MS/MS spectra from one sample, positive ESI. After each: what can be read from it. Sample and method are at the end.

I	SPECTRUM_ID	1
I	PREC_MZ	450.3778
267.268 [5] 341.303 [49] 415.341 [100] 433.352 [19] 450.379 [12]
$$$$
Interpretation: Tentatively 3-(2,3-Dihydroxypropoxy)-2-hydroxypropyl stearate, CCCCCCCCCCCCCCCCCC(=O)OCC(O)COCC(O)CO or a related isomer (C24H48O6, [M+NH4]+). Likely class: Glycerolipids. Estimated probability 0.65. tR 209 s.
Possible structures for C24H48O6 [M+NH4]+ (probability): 3-(2,3-Dihydroxypropoxy)-2-hydroxypropyl stearate, CCCCCCCCCCCCCCCCCC(=O)OCC(O)COCC(O)CO: 0.65; CC(C)CCCCCCCCCCCCCCC(=O)OCC(O)COCC(O)CO: 0.09; CCCCCCCCCCCCCCCCCC(=O)OC(CO)COCC(O)CO: 0.04; [2-(2,3-dihydroxypropoxy)-3-hydroxypropyl] octadecanoate, CCCCCCCCCCCCCCCCCC(=O)OCC(CO)OCC(O)CO: 0.04; none of these: 0.18
Fragment ions: m/z 450.379 C24H52NO6+ (precursor); m/z 433.352 C24H49O6+; m/z 415.341 C24H47O5+; m/z 341.303 C21H41O3+

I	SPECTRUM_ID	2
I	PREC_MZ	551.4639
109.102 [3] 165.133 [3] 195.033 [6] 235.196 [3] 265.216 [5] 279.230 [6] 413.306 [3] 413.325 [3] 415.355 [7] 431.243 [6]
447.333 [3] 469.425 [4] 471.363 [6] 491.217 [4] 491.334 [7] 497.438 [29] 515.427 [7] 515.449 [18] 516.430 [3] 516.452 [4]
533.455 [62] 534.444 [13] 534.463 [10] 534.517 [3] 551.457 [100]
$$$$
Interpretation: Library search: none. Formula: undetermined. Neutral losses: H2O to 533.455, 2 H2O to 515.449, 3 H2O to 497.438. By mass alone: 109.102 C8H13+. tR 210 s.

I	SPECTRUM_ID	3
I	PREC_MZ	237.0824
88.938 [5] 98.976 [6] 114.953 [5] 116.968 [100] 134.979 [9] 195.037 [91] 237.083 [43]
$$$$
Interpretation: Likely calcium adduct ion: CaC8H21O3S+. Estimated probability 0.93. tR 211 s.

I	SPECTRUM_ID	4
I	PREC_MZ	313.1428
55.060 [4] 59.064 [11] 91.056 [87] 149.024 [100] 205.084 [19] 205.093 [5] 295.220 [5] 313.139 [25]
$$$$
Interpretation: Likely Benzyl butyl phthalate, CCCCOC(=O)c1ccccc1C(=O)OCc1ccccc1 or a close isomer (C19H20O4, [M+H]+). Likely class: Benzene and substituted derivatives. A better scan would help confirm this. Estimated probability 0.80. tR 212 s.
Possible structures for C19H20O4 [M+H]+ (probability): Benzyl butyl phthalate, CCCCOC(=O)c1ccccc1C(=O)OCc1ccccc1: 0.80; none of these: 0.20
Fragment ions: m/z 149.024 C8H5O3+; m/z 91.056 C7H7+

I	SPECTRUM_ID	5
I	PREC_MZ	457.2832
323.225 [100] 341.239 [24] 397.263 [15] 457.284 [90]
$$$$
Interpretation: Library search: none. Formula candidates: C30H37N2O2+, score 0.31. Neutral losses: C2H4O2 to 397.263. tR 217 s.

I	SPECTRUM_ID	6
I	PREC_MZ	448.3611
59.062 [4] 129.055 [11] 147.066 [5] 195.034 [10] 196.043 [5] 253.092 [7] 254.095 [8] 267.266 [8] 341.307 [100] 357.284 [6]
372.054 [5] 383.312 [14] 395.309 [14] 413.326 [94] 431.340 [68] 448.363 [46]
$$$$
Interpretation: Best ion formula, uncertain: C24H50NO6+. tR 220 s.
Fragment ions: m/z 448.363 C24H50NO6+ (precursor); m/z 431.340 C24H47O6+; m/z 413.326 C24H45O5+; m/z 341.307 C21H41O3+; m/z 147.066 C6H11O4+; m/z 129.055 C6H9O3+

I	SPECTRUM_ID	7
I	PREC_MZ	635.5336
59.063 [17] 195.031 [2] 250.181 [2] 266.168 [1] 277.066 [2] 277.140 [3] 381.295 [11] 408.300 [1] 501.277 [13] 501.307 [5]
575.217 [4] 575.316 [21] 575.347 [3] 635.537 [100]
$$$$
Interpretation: Best ion formula, uncertain: C38H71N2O5+. Another ion of the same compound would help confirm this. tR 221 s.

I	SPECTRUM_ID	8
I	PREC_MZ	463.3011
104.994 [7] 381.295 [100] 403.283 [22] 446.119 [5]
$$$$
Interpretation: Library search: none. Formula candidates: C22H43N2O8+, score 0.10. Neutral losses: C2H4O2 to 403.283. tR 225 s.

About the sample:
Organism or sample type: Homo sapiens
This injection: method: positive mode QTOF; clinical group: healthy control; material: fasted plasma
Title: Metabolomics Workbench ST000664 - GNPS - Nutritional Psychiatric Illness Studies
